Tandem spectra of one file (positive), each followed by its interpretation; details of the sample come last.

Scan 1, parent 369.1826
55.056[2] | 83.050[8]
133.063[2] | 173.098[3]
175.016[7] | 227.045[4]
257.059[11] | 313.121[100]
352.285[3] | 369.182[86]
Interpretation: Mass differences fit C4H8 to 313.121. Candidate ion formulas, none certain: C19H30O5P+, score 0.61; C24H26NaO2+, score 0.11. If right, neutral C19H29O5P, [M+H]+. If C19H30O5P+: peaks explained: 313.121 C15H22O5P+, 257.059 C11H14O5P+, 175.016 C6H8O4P+, 83.050 C5H7O+. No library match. It comes off at 0.8 min.

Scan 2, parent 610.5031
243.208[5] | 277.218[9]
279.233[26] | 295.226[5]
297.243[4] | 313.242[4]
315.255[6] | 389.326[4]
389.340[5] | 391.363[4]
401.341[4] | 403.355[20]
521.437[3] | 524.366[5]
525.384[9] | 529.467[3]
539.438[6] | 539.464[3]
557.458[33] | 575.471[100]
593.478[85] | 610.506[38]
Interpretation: Ion C36H68NO6+, likely [M+NH4]+ of C36H64O6; structure open. It comes off at 2.4 min.
Annotated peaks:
  277.218 = C18H29O2+
  279.233 = C18H31O2+
  295.226 = C18H31O3+
  389.340 = C26H45O2+
  403.355 = C27H47O2+
  557.458 = C36H61O4+ loss of 2 H2O + NH3
  593.478 = C36H65O6+ loss of NH3
  610.506 = precursor

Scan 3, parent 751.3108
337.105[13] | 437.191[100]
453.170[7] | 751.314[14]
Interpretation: Candidate ion formulas, none certain: C44H47O11+, score 0.33. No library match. It comes off at 0.7 min.

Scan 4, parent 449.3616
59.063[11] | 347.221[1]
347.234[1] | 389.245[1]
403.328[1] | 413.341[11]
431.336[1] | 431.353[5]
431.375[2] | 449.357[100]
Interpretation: Mass differences fit H2O to 431.353, 2 H2O to 413.341. No formula scored well. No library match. It comes off at 2.7 min.

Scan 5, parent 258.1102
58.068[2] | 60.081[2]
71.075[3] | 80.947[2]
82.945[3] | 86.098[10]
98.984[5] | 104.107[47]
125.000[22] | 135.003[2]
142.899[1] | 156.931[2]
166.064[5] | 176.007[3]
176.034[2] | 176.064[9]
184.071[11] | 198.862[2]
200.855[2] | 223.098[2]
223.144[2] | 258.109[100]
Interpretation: The ion is C8H21NO6P+. Likely class: Glycerophospholipids. This scan alone may not settle the call. It comes off at 0.4 min.
Annotated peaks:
  60.081 = C3H10N+
  98.984 = H4O4P+
  104.107 = C5H14NO+
  125.000 = C2H6O4P+
  258.109 = precursor

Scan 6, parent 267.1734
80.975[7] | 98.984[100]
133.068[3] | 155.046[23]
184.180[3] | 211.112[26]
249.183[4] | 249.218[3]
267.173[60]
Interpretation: Mass differences fit C4H8 to 211.112. No formula scored well. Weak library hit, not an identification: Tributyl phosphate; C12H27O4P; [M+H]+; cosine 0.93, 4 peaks. It comes off at 1.1 min.

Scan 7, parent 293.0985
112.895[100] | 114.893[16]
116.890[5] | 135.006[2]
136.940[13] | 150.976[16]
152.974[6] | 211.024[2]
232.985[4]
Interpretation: Reads as inorganic or metal-containing ion. It comes off at 0.4 min.

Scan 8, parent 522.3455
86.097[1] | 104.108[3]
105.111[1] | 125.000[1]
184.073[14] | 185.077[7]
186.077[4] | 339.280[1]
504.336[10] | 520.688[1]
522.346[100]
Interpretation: Ion formula probably C26H51NO7P+. What was isolated is the M+2 isotope of that ion. It comes off at 1.4 min.

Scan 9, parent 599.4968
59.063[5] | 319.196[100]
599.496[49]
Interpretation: Ion formula probably C34H67N2O6+. This ion alone may not settle the call. It comes off at 1.9 min.

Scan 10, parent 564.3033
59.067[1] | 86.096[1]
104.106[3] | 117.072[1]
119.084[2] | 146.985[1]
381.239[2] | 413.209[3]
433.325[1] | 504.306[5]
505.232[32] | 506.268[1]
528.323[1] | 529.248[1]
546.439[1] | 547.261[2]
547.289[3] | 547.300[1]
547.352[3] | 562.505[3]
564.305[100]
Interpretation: Tentatively the lipid LPC 20:5 (C28H48NO7P, [M+Na]+). It comes off at 1.1 min.
Annotated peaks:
  104.106 = C5H14NO+
  146.985 = C4H4O4P+
  505.232 = C25H39NaO7P+ loss of C3H9N
  564.305 = precursor

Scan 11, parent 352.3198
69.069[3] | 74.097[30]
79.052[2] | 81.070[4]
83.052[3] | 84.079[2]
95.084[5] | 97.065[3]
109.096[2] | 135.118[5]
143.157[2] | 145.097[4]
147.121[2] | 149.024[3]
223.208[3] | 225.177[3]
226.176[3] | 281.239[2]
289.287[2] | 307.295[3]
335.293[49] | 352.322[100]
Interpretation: Ion formula probably C22H42NO2+. This scan alone may not settle the call. It comes off at 2.1 min.
Annotated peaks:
  69.069 = C5H9+
  74.097 = C4H12N+
  81.070 = C6H9+
  97.065 = C6H9O+
  335.293 = C22H39O2+ loss of NH3
  352.322 = precursor

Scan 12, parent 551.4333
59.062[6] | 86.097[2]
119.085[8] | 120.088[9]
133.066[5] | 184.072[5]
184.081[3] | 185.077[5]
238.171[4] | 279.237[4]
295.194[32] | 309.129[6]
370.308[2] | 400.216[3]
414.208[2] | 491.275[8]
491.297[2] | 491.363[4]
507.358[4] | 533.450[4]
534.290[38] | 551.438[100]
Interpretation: Fragments with one fitting formula: 119.085 C9H11+, 86.097 C5H12N+. No formula scored well. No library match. It comes off at 2.3 min.

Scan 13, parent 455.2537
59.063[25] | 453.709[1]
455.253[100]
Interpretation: The ion is C26H35N2O5+. This ion alone may not settle the call. It comes off at 0.9 min.

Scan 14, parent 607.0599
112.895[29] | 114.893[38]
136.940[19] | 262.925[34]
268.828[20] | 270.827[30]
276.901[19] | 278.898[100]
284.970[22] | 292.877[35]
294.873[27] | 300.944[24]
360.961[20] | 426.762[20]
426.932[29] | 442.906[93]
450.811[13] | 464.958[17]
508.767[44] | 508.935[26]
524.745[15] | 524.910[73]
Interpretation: Reads as inorganic or metal-containing ion. It comes off at 0.4 min.

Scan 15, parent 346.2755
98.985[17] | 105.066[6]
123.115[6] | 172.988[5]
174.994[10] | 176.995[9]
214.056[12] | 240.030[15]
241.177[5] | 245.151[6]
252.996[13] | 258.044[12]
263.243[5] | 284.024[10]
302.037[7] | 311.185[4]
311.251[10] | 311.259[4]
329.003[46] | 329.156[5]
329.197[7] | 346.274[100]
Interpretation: Fragments with one fitting formula: 105.066 C3H9N2O2+. No formula scored well. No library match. It comes off at 1.6 min.

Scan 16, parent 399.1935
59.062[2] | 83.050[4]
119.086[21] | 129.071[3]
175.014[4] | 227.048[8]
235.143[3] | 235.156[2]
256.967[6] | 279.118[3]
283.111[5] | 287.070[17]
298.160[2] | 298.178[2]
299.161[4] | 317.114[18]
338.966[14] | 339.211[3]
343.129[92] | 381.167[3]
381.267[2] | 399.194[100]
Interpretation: Mass differences fit C4H8 to 343.129. Fragments with one fitting formula: 119.086 C9H11+. No formula scored well. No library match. It comes off at 1.0 min.

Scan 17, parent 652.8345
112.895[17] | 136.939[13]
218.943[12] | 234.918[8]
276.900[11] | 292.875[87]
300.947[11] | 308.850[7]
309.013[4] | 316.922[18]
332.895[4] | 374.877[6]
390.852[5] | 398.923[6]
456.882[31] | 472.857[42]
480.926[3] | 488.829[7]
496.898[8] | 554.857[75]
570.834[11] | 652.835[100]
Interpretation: Reads as inorganic or metal-containing ion. It comes off at 0.4 min.

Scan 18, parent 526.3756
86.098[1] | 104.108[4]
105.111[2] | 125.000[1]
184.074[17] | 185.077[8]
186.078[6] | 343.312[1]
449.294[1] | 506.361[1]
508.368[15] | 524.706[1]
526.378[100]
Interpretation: Ion formula probably C26H55NO7P+. What was isolated is the M+2 isotope of that ion. It comes off at 2.5 min.

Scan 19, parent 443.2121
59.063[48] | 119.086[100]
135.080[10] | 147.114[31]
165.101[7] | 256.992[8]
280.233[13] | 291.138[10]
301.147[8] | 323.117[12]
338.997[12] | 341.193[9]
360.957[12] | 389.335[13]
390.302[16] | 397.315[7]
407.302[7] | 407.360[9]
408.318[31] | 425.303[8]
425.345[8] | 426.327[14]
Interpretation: Fragments with one fitting formula: 119.086 C9H11+. No formula scored well. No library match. It comes off at 0.8 min.

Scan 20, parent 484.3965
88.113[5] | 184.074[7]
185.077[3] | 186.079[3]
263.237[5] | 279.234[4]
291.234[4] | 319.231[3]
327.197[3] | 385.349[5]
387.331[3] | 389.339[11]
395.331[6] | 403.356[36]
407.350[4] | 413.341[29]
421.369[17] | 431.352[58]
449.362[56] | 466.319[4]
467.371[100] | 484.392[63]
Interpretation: Mass differences fit NH3 to 467.371. Candidate ion formulas, none certain: C28H54NO5+, score 0.75. If C28H54NO5+: peaks explained: 467.371 C28H51O5+, 449.362 C28H49O4+, 431.352 C28H47O3+, 421.369 C27H49O3+, 413.341 C28H45O2+, 403.356 C27H47O2+, 395.331 C28H43O+, 389.339 C26H45O2+, 263.237 C18H31O+. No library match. It comes off at 1.2 min.

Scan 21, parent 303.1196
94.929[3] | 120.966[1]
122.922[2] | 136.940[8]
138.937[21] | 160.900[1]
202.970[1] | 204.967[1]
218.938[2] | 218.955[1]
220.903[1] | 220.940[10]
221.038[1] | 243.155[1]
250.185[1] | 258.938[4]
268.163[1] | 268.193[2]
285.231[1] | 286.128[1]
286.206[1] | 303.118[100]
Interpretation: The ion is C15H20NaO5+. This ion alone may not settle the call. It comes off at 0.5 min.

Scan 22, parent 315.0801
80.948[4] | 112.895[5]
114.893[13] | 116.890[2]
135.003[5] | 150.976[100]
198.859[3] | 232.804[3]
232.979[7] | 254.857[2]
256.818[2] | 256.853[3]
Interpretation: Ion formula probably C10H16N2NaO8+. This ion alone may not settle the call. It comes off at 0.4 min.

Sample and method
Method: QTOF positive mode
Run type: pooled QC
Study: Metabolomics Workbench ST000683 - GNPS - Untargeted Lipidomics for hepatic lipid profile wild type versus knockout
Keywords: Metabolomics Workbench, ST000683, MS analysis
